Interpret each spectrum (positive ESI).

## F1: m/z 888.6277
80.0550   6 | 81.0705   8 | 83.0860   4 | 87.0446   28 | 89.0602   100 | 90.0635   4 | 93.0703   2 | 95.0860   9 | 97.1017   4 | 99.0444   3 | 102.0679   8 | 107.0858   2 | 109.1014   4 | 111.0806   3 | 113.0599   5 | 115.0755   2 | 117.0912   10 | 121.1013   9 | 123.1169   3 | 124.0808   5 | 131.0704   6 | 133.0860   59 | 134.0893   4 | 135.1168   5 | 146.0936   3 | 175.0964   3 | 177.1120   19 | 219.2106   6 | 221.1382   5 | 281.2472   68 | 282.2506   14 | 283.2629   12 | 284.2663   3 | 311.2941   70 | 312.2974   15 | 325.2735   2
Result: By mass alone: 131.0704 C6H11O3+, 121.1013 C9H13+, 117.0912 C6H13O2+, 113.0599 C6H9O2+, 95.0860 C7H11+, 89.0602 C4H9O2+, 87.0446 C4H7O2+, 81.0705 C6H9+. RT = 340 s

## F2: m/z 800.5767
81.0704   9 [C6H9+] | 83.0861   5 [C6H11+] | 87.0446   13 [C4H7O2+] | 89.0602   66 [C4H9O2+] | 90.0635   3 | 93.0703   3 | 95.0860   10 [C7H11+] | 97.0652   2 | 97.1016   4 [C7H13+] | 99.0444   5 [C5H7O2+] | 102.0679   3 | 107.0858   4 | 109.1015   5 [C8H13+] | 111.0807   5 [C7H11O+] | 117.0912   4 | 121.1014   12 [C9H13+] | 123.1170   4 | 131.0703   3 | 133.0860   41 | 134.0894   3 | 135.1168   7 [C10H15+] | 137.1324   3 | 149.1324   2 | 177.1121   12 | 185.1534   3 | 213.1847   4 | 219.2106   9 [C16H27+] | 221.1381   2 | 263.2368   3 | 281.2473   100 [C18H33O2+] | 282.2506   21 | 283.2627   17 [C18H35O2+] | 284.2661   4 | 311.2940   13 [C20H39O2+] | 312.2972   2 | 325.2730   3
Result: C40H82NO14+; most likely C40H78O14 as [M+NH4]+. No structure assigned. RT = 340 s.
Candidates for C40H78O14 [M+NH4]+, with the chance of each: 0.13 CCCCCCC=CCCCCCCCC(=O)OCCOCCOCCOCCOCCOCCOCCOCCOCCOCCOCCOCCO (in silico) | 0.04 CCCCCCC(O)CC=CCCCCCCCC(=O)OCCOCCOCCOCCOCCOCCOCCOCCOCCOCCOCCO (in silico) | 0.83 other

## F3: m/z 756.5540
80.0550   3 | 81.0705   9 [C6H9+] | 83.0861   5 [C6H11+] | 87.0446   14 [C4H7O2+] | 89.0602   66 | 90.0635   3 | 93.0704   3 | 95.0860   9 [C7H11+] | 97.1016   4 [C7H13+] | 99.0444   4 [C5H7O2+] | 102.0679   5 | 107.0858   3 | 109.1015   5 [C8H13+] | 111.0807   4 [C7H11O+] | 117.0912   4 [C6H13O2+] | 121.1014   11 [C9H13+] | 123.1170   4 | 124.0807   3 | 131.0704   3 | 133.0860   40 | 134.0894   3 | 135.1168   6 [C10H15+] | 137.1325   3 | 149.1324   2 | 177.1121   13 | 185.1535   3 | 213.1847   3 | 219.2106   8 [C16H27+] | 221.1383   3 | 281.2473   100 [C18H33O2+] | 282.2507   21 | 283.2628   20 [C18H35O2+] | 284.2662   5 | 311.2941   22 [C20H39O2+] | 312.2975   4 | 325.2730   2
Result: Best ion formula, uncertain: C42H79NO8P+. Likely class: Glycerophospholipids. RT = 340 s

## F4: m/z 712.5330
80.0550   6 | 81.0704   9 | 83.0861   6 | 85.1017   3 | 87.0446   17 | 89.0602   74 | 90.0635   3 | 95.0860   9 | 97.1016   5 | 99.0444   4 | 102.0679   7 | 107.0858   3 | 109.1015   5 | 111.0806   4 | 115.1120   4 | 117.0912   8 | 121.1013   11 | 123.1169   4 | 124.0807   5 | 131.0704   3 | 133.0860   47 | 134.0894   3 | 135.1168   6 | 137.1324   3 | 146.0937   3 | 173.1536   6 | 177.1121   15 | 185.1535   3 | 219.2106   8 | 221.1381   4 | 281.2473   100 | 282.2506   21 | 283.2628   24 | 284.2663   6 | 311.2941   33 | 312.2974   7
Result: By mass alone: 135.1168 C10H15+, 121.1013 C9H13+, 117.0912 C6H13O2+, 95.0860 C7H11+, 89.0602 C4H9O2+, 87.0446 C4H7O2+, 83.0861 C6H11+, 81.0704 C6H9+. Tentative formulas, best first: C40H74NO9+, score 0.37; C38H75NNaO9+, score 0.11. RT = 341 s

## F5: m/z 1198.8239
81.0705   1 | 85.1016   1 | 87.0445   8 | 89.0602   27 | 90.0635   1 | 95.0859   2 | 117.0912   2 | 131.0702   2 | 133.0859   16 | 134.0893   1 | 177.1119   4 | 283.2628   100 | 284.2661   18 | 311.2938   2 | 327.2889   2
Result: By mass alone: 89.0602 C4H9O2+, 87.0445 C4H7O2+. RT = 344 s

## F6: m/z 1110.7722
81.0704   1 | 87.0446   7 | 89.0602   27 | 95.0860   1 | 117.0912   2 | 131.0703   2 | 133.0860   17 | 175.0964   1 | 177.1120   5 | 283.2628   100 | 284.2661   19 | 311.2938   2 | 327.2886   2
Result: By mass alone: 89.0602 C4H9O2+, 87.0446 C4H7O2+. RT = 345 s

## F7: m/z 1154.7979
81.0705   1 | 87.0446   8 [C4H7O2+] | 89.0602   26 [C4H9O2+] | 90.0634   1 | 95.0860   1 | 117.0912   2 | 131.0704   2 | 133.0860   16 | 177.1121   4 | 283.2629   100 [C18H35O2+] | 284.2662   19 | 311.2940   3 | 327.2887   1
Result: C56H116NO22+; most likely C56H112O22 as [M+NH4]+. No structure assigned. RT = 345 s.
Candidates for C56H112O22 [M+NH4]+, with the chance of each: 0.16 CCCCCCCCCCCCCCCC(=O)OCCOCCOCCOCCOCCOCCOCCOCCOCCOCCOCCOCCOCCOCCOCCOCCOCCOCCOCCOCCO (in silico) | 0.84 other

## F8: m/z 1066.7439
87.0446   6 [C4H7O2+] | 89.0602   27 [C4H9O2+] | 95.0859   2 | 117.0912   2 | 131.0703   2 | 133.0859   15 | 177.1120   4 | 283.2628   100 [C18H35O2+] | 284.2662   19 | 285.2689   1 | 311.2939   1 | 327.2888   2
Result: C52H108NO20+; most likely C52H104O20 as [M+NH4]+. No structure assigned. RT = 345 s.
Candidates for C52H104O20 [M+NH4]+, with the chance of each: 0.20 CCCCCCCCCCCCCCCC(=O)OCCOCCOCCOCCOCCOCCOCCOCCOCCOCCOCCOCCOCCOCCOCCOCCOCCOCCO (in silico) | 0.80 other

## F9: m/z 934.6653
87.0446   4 [C4H7O2+] | 89.0602   23 [C4H9O2+] | 95.0860   1 | 117.0912   1 | 131.0702   1 | 133.0859   15 | 177.1120   4 | 283.2628   100 [C18H35O2+] | 284.2661   20 | 285.2690   1 | 327.2886   1
Result: [M+NH4]+ of C46H92O17; probably CCCCCCCCCCCCCCCC(=O)OCCOCCOCCOCCOCCOCCOCCOCCOCCOCCOCCOCCOCCOCCOCCO or a near isomer. Likely class: Fatty Acyls. RT = 346 s.
Candidates for C46H92O17 [M+NH4]+, with the chance of each: 0.71 CCCCCCCCCCCCCCCC(=O)OCCOCCOCCOCCOCCOCCOCCOCCOCCOCCOCCOCCOCCOCCOCCO | 0.29 other

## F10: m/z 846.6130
85.1017   1 | 87.0445   3 | 89.0602   22 [C4H9O2+] | 95.0860   1 | 117.0912   1 | 131.0704   1 | 133.0859   14 | 177.1120   4 | 283.2627   100 [C18H35O2+] | 284.2661   21 | 285.2685   1 | 327.2887   1
Result: [M+NH4]+ of C42H84O15; probably CCCCCCCCCCCCCCCC(=O)OCCOCCOCCOCCOCCOCCOCCOCCOCCOCCOCCOCCOCCO or a near isomer. Likely class: Fatty Acyls. RT = 347 s.
Candidates for C42H84O15 [M+NH4]+, with the chance of each: 0.74 CCCCCCCCCCCCCCCC(=O)OCCOCCOCCOCCOCCOCCOCCOCCOCCOCCOCCOCCOCCO | 0.26 other

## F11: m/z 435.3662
83.0861   3 | 85.1017   17 [C6H13+] | 86.1050   1 | 87.0445   3 | 89.0602   100 | 90.0635   4 | 97.1015   3 | 99.1172   2 | 107.0706   3 | 111.1171   2 | 117.0912   2 | 133.0860   46 | 134.0894   3 | 151.0965   4 [C6H15O4+] | 177.1119   8 | 178.1153   1 | 195.1223   5 [C8H19O5+] | 239.1486   9 [C10H23O6+] | 240.1523   1 | 283.2629   4 | 285.2786   2 | 391.3414   4 [C22H47O5+] | 392.3444   1 | 435.3704   2 [C24H51O6+ (precursor)]
Result: Tentatively CCCCCCCCCCCCCCOCCOCCOCCOCCOCCO or a related isomer (C24H50O6, [M+H]+). Likely class: Organooxygen compounds. RT = 348 s.
Candidates for C24H50O6 [M+H]+, with the chance of each: 0.57 CCCCCCCCCCCCCCOCCOCCOCCOCCOCCO | 0.43 other

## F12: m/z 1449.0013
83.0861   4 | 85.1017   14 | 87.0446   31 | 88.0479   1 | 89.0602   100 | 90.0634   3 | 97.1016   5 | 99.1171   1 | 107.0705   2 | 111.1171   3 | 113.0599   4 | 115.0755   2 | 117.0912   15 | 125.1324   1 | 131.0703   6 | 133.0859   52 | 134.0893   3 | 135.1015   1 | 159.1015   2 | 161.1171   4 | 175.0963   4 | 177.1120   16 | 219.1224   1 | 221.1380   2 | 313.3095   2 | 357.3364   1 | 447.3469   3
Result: By mass alone: 117.0912 C6H13O2+, 97.1016 C7H13+, 89.0602 C4H9O2+, 87.0446 C4H7O2+, 85.1017 C6H13+. RT = 350 s

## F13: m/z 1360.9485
83.0860   4 [C6H11+] | 85.1017   13 [C6H13+] | 87.0445   29 [C4H7O2+] | 89.0601   100 [C4H9O2+] | 90.0634   3 | 97.1015   6 [C7H13+] | 99.1171   2 | 107.0706   2 | 111.1170   3 | 113.0599   4 [C6H9O2+] | 115.0755   2 | 117.0911   15 [C6H13O2+] | 118.0944   1 | 125.1325   1 | 131.0703   7 [C6H11O3+] | 133.0859   56 | 134.0892   3 | 135.1015   1 | 159.1014   2 | 161.1170   4 [C8H17O3+] | 175.0963   5 [C8H15O4+] | 177.1119   17 | 178.1152   1 | 219.1225   1 | 221.1381   3 | 269.2831   1 | 283.1746   1 | 313.3095   3 | 357.3354   1 | 447.3465   2
Result: C66H138NO26+; most likely C66H134O26 as [M+NH4]+. No structure assigned. RT = 350 s.
Candidates for C66H134O26 [M+NH4]+, with the chance of each: 0.48 CCCCCCCCCCCCCCCCOCCOCCOCCOCCOCCOCCOCCOCCOCCOCCOCCOCCOCCOCCOCCOCCOCCOCCOCCOCCOCCOCCOCCOCCOCCO | 0.52 other

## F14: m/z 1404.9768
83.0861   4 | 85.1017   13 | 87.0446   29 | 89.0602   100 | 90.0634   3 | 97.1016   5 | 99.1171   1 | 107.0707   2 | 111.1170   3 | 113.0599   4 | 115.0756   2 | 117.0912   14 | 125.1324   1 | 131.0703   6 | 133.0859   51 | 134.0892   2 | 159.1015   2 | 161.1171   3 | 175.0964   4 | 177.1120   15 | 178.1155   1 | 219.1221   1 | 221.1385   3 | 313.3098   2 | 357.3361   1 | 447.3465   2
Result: By mass alone: 117.0912 C6H13O2+, 97.1016 C7H13+, 89.0602 C4H9O2+, 87.0446 C4H7O2+, 85.1017 C6H13+. RT = 351 s

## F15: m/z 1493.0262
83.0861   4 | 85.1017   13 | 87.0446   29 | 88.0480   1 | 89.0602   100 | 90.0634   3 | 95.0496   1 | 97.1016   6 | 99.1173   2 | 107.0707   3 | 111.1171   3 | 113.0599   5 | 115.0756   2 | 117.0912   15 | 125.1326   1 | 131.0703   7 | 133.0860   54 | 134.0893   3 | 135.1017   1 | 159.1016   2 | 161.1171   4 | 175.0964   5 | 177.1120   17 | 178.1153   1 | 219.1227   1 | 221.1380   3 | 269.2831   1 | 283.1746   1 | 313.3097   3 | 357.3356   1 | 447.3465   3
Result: By mass alone: 131.0703 C6H11O3+, 117.0912 C6H13O2+, 97.1016 C7H13+, 89.0602 C4H9O2+, 87.0446 C4H7O2+, 85.1017 C6H13+. RT = 351 s

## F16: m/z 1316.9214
83.0860   4 | 85.1017   14 [C6H13+] | 87.0445   27 [C4H7O2+] | 89.0601   100 [C4H9O2+] | 90.0634   3 | 97.1015   6 [C7H13+] | 99.1172   2 | 107.0705   2 | 111.1171   3 | 113.0598   4 | 115.0755   2 | 117.0912   15 [C6H13O2+] | 125.1325   1 | 131.0703   6 [C6H11O3+] | 133.0859   54 | 134.0892   3 | 135.1015   1 | 159.1015   2 | 161.1170   3 | 175.0963   4 [C8H15O4+] | 177.1119   17 | 178.1152   1 | 219.1225   1 | 221.1380   2 | 313.3094   2 | 357.3356   1 | 447.3461   2
Result: Tentatively CCCCCCCCCCCCCCCCOCCOCCOCCOCCOCCOCCOCCOCCOCCOCCOCCOCCOCCOCCOCCOCCOCCOCCOCCOCCOCCOCCOCCOCCO or a related isomer (C64H130O25, [M+NH4]+). RT = 351 s.
Candidates for C64H130O25 [M+NH4]+, with the chance of each: 0.53 CCCCCCCCCCCCCCCCOCCOCCOCCOCCOCCOCCOCCOCCOCCOCCOCCOCCOCCOCCOCCOCCOCCOCCOCCOCCOCCOCCOCCOCCO | 0.47 other

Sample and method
Study organism: Homo sapiens
Acquired on: Q Exactive
Preparation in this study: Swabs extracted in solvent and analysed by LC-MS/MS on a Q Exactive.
Material: car surface swab
Area: driver
Study: MS Group 3 through 3
